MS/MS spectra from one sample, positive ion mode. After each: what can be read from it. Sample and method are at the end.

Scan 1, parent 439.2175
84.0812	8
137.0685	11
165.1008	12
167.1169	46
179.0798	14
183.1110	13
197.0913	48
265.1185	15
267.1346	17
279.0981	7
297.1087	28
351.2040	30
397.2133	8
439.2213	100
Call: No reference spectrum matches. No confident formula. Fragments with one fitting formula: 84.0812 C5H10N+. Retention 2.7 min.

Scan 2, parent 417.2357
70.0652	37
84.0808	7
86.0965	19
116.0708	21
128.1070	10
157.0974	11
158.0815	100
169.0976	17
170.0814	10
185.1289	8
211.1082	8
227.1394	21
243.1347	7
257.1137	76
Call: Best ion formula, uncertain: C18H33N4O7+. Retention 2.7 min.
Fragment ions: 70.0652: C4H8N+; 84.0808: C5H10N+; 86.0965: C5H12N+; 116.0708: C5H10NO2+; 128.1070: C7H14NO+; 157.0974: C7H13N2O2+; 158.0815: C7H12NO3+; 169.0976: C8H13N2O2+; 170.0814: C8H12NO3+; 185.1289: C9H17N2O2+; 211.1082: C10H15N2O3+; 227.1394: C11H19N2O3+; 243.1347: C11H19N2O4+; 257.1137: C11H17N2O5+

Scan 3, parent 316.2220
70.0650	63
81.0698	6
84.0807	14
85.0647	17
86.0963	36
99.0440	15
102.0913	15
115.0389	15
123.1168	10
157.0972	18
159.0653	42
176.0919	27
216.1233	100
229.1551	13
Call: Best ion formula, uncertain: C15H30N3O4+. This scan alone may not settle the call. Retention 2.7 min.
Fragment ions: 70.0650: C4H8N+; 81.0698: C6H9+; 84.0807: C5H10N+; 85.0647: C5H9O+; 86.0963: C5H12N+; 99.0440: C5H7O2+; 102.0913: C5H12NO+; 115.0389: C5H7O3+; 123.1168: C9H15+; 157.0972: C7H13N2O2+; 159.0653: C7H11O4+; 176.0919: C7H14NO4+; 216.1233: C10H18NO4+; 229.1551: C11H21N2O3+ (C4H9NO lost)

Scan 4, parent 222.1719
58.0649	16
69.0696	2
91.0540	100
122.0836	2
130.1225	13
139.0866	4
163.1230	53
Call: Ion C11H20N5+, likely [M+H]+ of C11H19N5; structure open. Retention 2.7 min.
Fragment ions: 58.0649: C3H8N+; 91.0540: C7H7+; 163.1230: C10H15N2+ (CH5N3 lost)

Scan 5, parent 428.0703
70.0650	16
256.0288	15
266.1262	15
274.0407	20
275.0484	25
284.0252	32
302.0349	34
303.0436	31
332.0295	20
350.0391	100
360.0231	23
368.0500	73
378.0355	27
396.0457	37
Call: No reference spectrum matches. No confident formula. Fragments with one fitting formula: 70.0650 C4H8N+. Retention 2.7 min.

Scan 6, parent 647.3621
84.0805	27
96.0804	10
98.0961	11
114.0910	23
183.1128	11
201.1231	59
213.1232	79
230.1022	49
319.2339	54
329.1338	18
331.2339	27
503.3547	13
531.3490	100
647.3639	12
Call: Ion C28H51N6O11+, likely [M+H]+ of C28H50N6O11; structure open. Retention 2.7 min.
Fragment ions: 84.0805: C5H10N+; 96.0804: C6H10N+; 98.0961: C6H12N+; 114.0910: C6H12NO+; 183.1128: C9H15N2O2+; 201.1231: C9H17N2O3+; 213.1232: C10H17N2O3+; 230.1022: C10H16NO5+; 319.2339: C14H31N4O4+; 331.2339: C15H31N4O4+; 503.3547: C23H47N6O6+; 647.3639: precursor

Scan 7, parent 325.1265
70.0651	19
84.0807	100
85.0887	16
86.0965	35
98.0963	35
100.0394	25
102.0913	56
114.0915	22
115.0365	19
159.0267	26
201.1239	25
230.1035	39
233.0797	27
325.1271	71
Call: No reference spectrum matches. No confident formula. Fragments with one fitting formula: 114.0915 C6H12NO+, 102.0913 C5H12NO+, 100.0394 C4H6NO2+, 98.0963 C6H12N+, 86.0965 C5H12N+, 84.0807 C5H10N+, 70.0651 C4H8N+. Retention 2.7 min.

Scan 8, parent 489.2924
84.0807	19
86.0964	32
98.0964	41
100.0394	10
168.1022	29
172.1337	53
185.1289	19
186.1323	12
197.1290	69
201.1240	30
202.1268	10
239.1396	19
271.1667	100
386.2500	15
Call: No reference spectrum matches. No confident formula. Fragments with one fitting formula: 172.1337 C9H18NO2+, 168.1022 C9H14NO2+, 100.0394 C4H6NO2+, 98.0964 C6H12N+, 86.0964 C5H12N+, 84.0807 C5H10N+. Retention 2.7 min.

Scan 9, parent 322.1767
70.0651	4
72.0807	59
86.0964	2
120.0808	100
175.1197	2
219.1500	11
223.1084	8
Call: [M+H]+ of C16H23N3O4; probably Val-Phe-Gly, CC(C)C(N)C(=O)NC(Cc1ccccc1)C(=O)NCC(=O)O or a near isomer. Class: Polypeptides. Retention 2.7 min.
Fragment ions: 70.0651: C4H8N+; 72.0807: C4H10N+; 120.0808: C8H10N+; 219.1500: C13H19N2O+; 223.1084: C11H15N2O3+ (C5H9NO lost)
Candidates for C16H23N3O4 [M+H]+, with the chance of each: Val-Phe-Gly, CC(C)C(N)C(=O)NC(Cc1ccccc1)C(=O)NCC(=O)O (73%); not listed (27%)

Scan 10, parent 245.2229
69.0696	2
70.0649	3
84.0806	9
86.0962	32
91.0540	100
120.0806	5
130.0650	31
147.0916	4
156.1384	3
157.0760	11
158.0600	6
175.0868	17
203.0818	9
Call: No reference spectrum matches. Formula candidates: C13H29N2O2+ (67% of fragment height). Fragments with one fitting formula: 86.0962 C5H12N+, 84.0806 C5H10N+. Retention 2.7 min.

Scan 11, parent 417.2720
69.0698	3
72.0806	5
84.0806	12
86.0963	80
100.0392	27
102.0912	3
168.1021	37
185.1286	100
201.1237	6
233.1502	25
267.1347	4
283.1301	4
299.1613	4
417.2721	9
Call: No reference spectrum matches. Formula candidates: C19H37N4O6+ (94% of fragment height). Fragments with one fitting formula: 100.0392 C4H6NO2+, 86.0963 C5H12N+, 84.0806 C5H10N+, 72.0806 C4H10N+. Retention 2.7 min.

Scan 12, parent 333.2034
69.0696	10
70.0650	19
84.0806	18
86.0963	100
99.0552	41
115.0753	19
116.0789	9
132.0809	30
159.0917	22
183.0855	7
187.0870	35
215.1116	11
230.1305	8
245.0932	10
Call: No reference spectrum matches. No confident formula. Fragments with one fitting formula: 159.0917 C10H11N2+, 132.0809 C9H10N+, 115.0753 C6H11O2+, 99.0552 C4H7N2O+, 86.0963 C5H12N+, 84.0806 C5H10N+, 70.0650 C4H8N+, 69.0696 C5H9+. Retention 2.7 min.

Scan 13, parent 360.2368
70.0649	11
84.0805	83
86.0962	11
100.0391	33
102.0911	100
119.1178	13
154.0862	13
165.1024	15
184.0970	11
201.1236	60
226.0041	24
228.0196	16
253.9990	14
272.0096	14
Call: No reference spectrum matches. No confident formula. Fragments with one fitting formula: 165.1024 C9H13N2O+, 154.0862 C8H12NO2+, 119.1178 C5H15N2O+, 100.0391 C4H6NO2+, 86.0962 C5H12N+, 84.0805 C5H10N+, 70.0649 C4H8N+. Retention 2.8 min.

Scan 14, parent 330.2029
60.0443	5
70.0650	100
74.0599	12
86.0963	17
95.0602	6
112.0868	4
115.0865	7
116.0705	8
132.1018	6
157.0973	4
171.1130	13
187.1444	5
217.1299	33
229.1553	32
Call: Ion C15H28N3O5+, likely [M+H]+ of C15H27N3O5; structure open. Class: Carboxylic acids and derivatives. Retention 2.8 min.
Fragment ions: 60.0443: C2H6NO+; 70.0650: C4H8N+; 74.0599: C3H8NO+; 86.0963: C5H12N+; 95.0602: C5H7N2+; 112.0868: C5H10N3+; 115.0865: C5H11N2O+; 116.0705: C5H10NO2+; 132.1018: C6H14NO2+; 157.0973: C7H13N2O2+; 171.1130: C8H15N2O2+; 187.1444: C9H19N2O2+; 229.1553: C11H21N2O3+
Candidates for C15H27N3O5 [M+H]+, with the chance of each: Thr-Pro-Ile, CCC(C)C(NC(=O)C1CCCN1C(=O)C(N)C(C)O)C(=O)O (27%); Thr-Pro-Leu, CC(C)CC(NC(=O)C1CCCN1C(=O)C(N)C(C)O)C(=O)O (15%); not listed (58%)

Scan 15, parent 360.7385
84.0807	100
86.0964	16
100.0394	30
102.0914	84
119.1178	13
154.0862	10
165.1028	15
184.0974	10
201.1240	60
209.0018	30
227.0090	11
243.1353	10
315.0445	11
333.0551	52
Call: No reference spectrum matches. No confident formula. Fragments with one fitting formula: 154.0862 C8H12NO2+, 119.1178 C5H15N2O+, 102.0914 C5H12NO+, 100.0394 C4H6NO2+, 86.0964 C5H12N+, 84.0807 C5H10N+. Retention 2.8 min.

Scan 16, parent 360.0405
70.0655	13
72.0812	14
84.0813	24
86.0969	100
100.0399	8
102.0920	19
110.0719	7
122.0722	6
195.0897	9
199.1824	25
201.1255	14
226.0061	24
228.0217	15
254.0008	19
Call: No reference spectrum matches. No confident formula. Fragments with one fitting formula: 102.0920 C5H12NO+, 100.0399 C4H6NO2+, 86.0969 C5H12N+, 84.0813 C5H10N+, 72.0812 C4H10N+, 70.0655 C4H8N+. Retention 2.8 min.

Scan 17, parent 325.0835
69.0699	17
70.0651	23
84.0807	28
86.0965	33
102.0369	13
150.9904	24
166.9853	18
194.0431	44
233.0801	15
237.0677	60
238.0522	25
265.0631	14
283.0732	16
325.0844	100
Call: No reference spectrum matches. No confident formula. Precursor loses C2H2O to 283.0732. Fragments with one fitting formula: 86.0965 C5H12N+, 84.0807 C5H10N+, 70.0651 C4H8N+, 69.0699 C5H9+. Retention 2.8 min.

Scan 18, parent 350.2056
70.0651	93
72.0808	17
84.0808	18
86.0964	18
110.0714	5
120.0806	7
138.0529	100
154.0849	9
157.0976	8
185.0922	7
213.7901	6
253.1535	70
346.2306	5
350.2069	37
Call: Tentatively Leu-Val-Pro, CC(C)CC(N)C(=O)NC(C(=O)N1CCCC1C(=O)O)C(C)C or a related isomer (C16H29N3O4, [M+Na]+). This ion alone may not settle the call. Retention 2.8 min.
Fragment ions: 70.0651: C4H8N+; 72.0808: C4H10N+; 84.0808: C5H10N+; 86.0964: C5H12N+; 110.0714: C5H8N3+; 120.0806: C8H10N+; 138.0529: C5H9NNaO2+; 154.0849: C6H13NNaO2+; 157.0976: C7H13N2O2+; 185.0922: C8H13N2O3+; 253.1535: C11H22N2NaO3+ (C5H7NO lost); 350.2069: precursor

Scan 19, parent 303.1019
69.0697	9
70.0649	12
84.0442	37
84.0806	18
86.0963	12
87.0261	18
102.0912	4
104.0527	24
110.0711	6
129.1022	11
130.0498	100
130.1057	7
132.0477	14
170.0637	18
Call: Best ion formula, uncertain: C12H19N2O5S+. Retention 2.8 min.
Fragment ions: 69.0697: C5H9+; 70.0649: C4H8N+; 84.0442: C4H6NO+; 84.0806: C5H10N+; 86.0963: C5H12N+; 87.0261: C4H7S+; 102.0912: C5H12NO+; 104.0527: C4H10NS+; 129.1022: C6H13N2O+; 130.0498: C5H8NO3+; 132.0477: C5H10NOS+; 170.0637: C8H12NOS+

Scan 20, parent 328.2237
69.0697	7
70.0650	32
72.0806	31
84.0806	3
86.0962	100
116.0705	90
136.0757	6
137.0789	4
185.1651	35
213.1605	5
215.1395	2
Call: Tentatively Leu-Val-Pro, CC(C)CC(N)C(=O)NC(C(=O)N1CCCC1C(=O)O)C(C)C or a related isomer (C16H29N3O4, [M+H]+). Retention 2.8 min.
Fragment ions: 69.0697: C5H9+; 70.0650: C4H8N+; 72.0806: C4H10N+; 86.0962: C5H12N+; 116.0705: C5H10NO2+; 136.0757: C8H10NO+; 185.1651: C10H21N2O+; 213.1605: C11H21N2O2+
Candidates for C16H29N3O4 [M+H]+, with the chance of each: Ile-Val-Pro, CCC(C)C(N)C(=O)NC(C(=O)N1CCCC1C(=O)O)C(C)C (10%); Val-Ile-Pro, CCC(C)C(NC(=O)C(N)C(C)C)C(=O)N1CCCC1C(=O)O (8%); Leu-Val-Pro, CC(C)CC(N)C(=O)NC(C(=O)N1CCCC1C(=O)O)C(C)C (6%); Val-Leu-Pro, CC(C)CC(NC(=O)C(N)C(C)C)C(=O)N1CCCC1C(=O)O (4%); not listed (72%)

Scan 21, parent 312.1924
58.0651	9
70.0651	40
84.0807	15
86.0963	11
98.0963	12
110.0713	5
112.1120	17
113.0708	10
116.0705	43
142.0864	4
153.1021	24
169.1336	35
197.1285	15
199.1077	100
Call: Ion C15H26N3O4+, likely [M+H]+ of C15H25N3O4; structure open. Retention 2.8 min.
Fragment ions: 58.0651: C3H8N+; 70.0651: C4H8N+; 84.0807: C5H10N+; 86.0963: C5H12N+; 98.0963: C6H12N+; 110.0713: C5H8N3+; 112.1120: C7H14N+; 113.0708: C5H9N2O+; 116.0705: C5H10NO2+; 142.0864: C7H12NO2+; 153.1021: C8H13N2O+; 169.1336: C9H17N2O+; 197.1285: C10H17N2O2+; 199.1077: C9H15N2O3+
Candidates for C15H25N3O4 [M+H]+, with the chance of each: CC(C)CC1NC(C)N(CC(=O)N2CCCC2C(=O)O)C1=O (in silico) (14%); CC=C(NC(=O)C(N)CC(C)C)C(=O)N1CCCC1C(=O)O (in silico) (3%); not listed (83%)

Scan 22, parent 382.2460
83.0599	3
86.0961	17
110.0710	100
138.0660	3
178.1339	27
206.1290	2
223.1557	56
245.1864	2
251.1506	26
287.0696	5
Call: Tentatively CCC(C)C(N)C(=O)NC(Cc1cnc[nH]1)C(=O)NC(CC(C)C)C(=O)O or a related isomer (C18H31N5O4, [M+H]+). Retention 2.8 min.
Fragment ions: 86.0961: C5H12N+; 110.0710: C5H8N3+; 178.1339: C10H16N3+; 223.1557: C11H19N4O+; 251.1506: C12H19N4O2+
Candidates for C18H31N5O4 [M+H]+, with the chance of each: CC(C)CC(N)C(=O)NC(Cc1cnc[nH]1)C(=O)NC(CC(C)C)C(=O)O (15%); CCC(C)C(NC(=O)C(Cc1cnc[nH]1)NC(=O)C(N)CC(C)C)C(=O)O (9%); CCC(C)C(N)C(=O)NC(Cc1cnc[nH]1)C(=O)NC(CC(C)C)C(=O)O (5%); CCC(C)C(N)C(=O)NC(Cc1cnc[nH]1)C(=O)NC(C(=O)O)C(C)CC (4%); not listed (67%)

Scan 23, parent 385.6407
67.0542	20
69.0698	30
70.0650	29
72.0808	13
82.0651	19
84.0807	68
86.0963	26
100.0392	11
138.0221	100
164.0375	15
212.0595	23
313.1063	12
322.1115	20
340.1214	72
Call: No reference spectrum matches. No confident formula. Fragments with one fitting formula: 100.0392 C4H6NO2+, 86.0963 C5H12N+, 84.0807 C5H10N+, 82.0651 C5H8N+, 72.0808 C4H10N+, 70.0650 C4H8N+, 69.0698 C5H9+, 67.0542 C5H7+. Retention 2.8 min.

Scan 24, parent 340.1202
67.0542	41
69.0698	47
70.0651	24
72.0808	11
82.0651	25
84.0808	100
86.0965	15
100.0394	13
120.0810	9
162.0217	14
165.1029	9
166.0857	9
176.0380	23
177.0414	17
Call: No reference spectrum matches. No confident formula. Fragments with one fitting formula: 120.0810 C8H10N+, 100.0394 C4H6NO2+, 86.0965 C5H12N+, 84.0808 C5H10N+, 82.0651 C5H8N+, 72.0808 C4H10N+, 70.0651 C4H8N+, 69.0698 C5H9+, 67.0542 C5H7+. Retention 2.8 min.

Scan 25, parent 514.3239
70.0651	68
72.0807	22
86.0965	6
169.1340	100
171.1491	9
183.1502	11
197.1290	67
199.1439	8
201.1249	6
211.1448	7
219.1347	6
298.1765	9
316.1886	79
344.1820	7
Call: Ion C24H44N5O7+, likely [M+H]+ of C24H43N5O7; structure open. Retention 2.8 min.
Fragment ions: 70.0651: C4H8N+; 72.0807: C4H10N+; 86.0965: C5H12N+; 169.1340: C9H17N2O+; 171.1491: C9H19N2O+; 183.1502: C10H19N2O+; 197.1290: C10H17N2O2+; 199.1439: C10H19N2O2+; 211.1448: C11H19N2O2+; 219.1347: C9H19N2O4+; 298.1765: C14H24N3O4+; 344.1820: C15H26N3O6+
Candidates for C24H43N5O7 [M+H]+, with the chance of each: CC(C)C(N)C(=O)N1CCCC1C(=O)NC(C(=O)NC(C(=O)NC(C(=O)O)C(C)C)C(C)O)C(C)C (in silico) (10%); CC(C)CC(N)C(=O)N1CCCC1C(=O)NC(C(=O)NC(CO)C(=O)NC(C(=O)O)C(C)C)C(C)C (in silico) (4%); not listed (86%)

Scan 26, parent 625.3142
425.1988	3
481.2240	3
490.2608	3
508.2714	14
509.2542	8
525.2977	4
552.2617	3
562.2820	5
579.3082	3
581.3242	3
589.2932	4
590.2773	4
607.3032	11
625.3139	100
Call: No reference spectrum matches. No confident formula. Precursor loses H2O to 607.3032, H2O + NH3 to 590.2773, 2 H2O to 589.2932, CH2O2 to 579.3082. Retention 2.8 min.

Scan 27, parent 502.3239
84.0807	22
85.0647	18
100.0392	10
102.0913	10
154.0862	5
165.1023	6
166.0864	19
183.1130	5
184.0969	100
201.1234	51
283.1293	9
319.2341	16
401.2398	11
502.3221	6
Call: Tentatively NCCCCCN(O)C(=O)CCC(=O)NCCCCCN(O)C(=O)CCC(=O)NCCCCC=O (C23H43N5O7, [M+H]+). Class: Fatty Acyls. Retention 2.9 min.
Fragment ions: 84.0807: C5H10N+; 85.0647: C5H9O+; 100.0392: C4H6NO2+; 102.0913: C5H12NO+; 154.0862: C8H12NO2+; 165.1023: C9H13N2O+; 166.0864: C9H12NO2+; 183.1130: C9H15N2O2+; 184.0969: C9H14NO3+; 201.1234: C9H17N2O3+; 283.1293: C13H19N2O5+; 319.2341: C14H31N4O4+; 401.2398: C18H33N4O6+; 502.3221: precursor
Candidates for C23H43N5O7 [M+H]+, with the chance of each: NCCCCCN(O)C(=O)CCC(=O)NCCCCCN(O)C(=O)CCC(=O)NCCCCC=O (69%); not listed (31%)

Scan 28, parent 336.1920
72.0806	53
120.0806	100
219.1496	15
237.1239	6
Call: Ion C17H26N3O4+, likely [M+H]+ of C17H25N3O4; structure open. Retention 2.9 min.
Fragment ions: 72.0806: C4H10N+; 120.0806: C8H10N+; 219.1496: C13H19N2O+; 237.1239: C12H17N2O3+ (C5H9NO lost)
Candidates for C17H25N3O4 [M+H]+, with the chance of each: Phe-Val-Ala, CC(NC(=O)C(NC(=O)C(N)Cc1ccccc1)C(C)C)C(=O)O (30%); Val-Phe-Ala, CC(NC(=O)C(Cc1ccccc1)NC(=O)C(N)C(C)C)C(=O)O (9%); Val-Ala-Phe, CC(NC(=O)C(N)C(C)C)C(=O)NC(Cc1ccccc1)C(=O)O (4%); not listed (57%)

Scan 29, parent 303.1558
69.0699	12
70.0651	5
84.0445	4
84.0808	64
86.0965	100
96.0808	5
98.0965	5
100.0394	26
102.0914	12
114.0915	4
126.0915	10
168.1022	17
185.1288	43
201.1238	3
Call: Best ion formula, uncertain: C13H23N2O6+. Retention 2.9 min.
Fragment ions: 69.0699: C5H9+; 70.0651: C4H8N+; 84.0808: C5H10N+; 86.0965: C5H12N+; 96.0808: C6H10N+; 98.0965: C6H12N+; 100.0394: C4H6NO2+; 102.0914: C5H12NO+; 126.0915: C7H12NO+; 168.1022: C9H14NO2+; 185.1288: C9H17N2O2+

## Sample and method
Organism or sample type: Streptomyces coelicolor
Mass spectrometer: Orbitrap ID-X
Sample: method: Orbitrap ID-X LC-MS/MS; extract: butanol
Project: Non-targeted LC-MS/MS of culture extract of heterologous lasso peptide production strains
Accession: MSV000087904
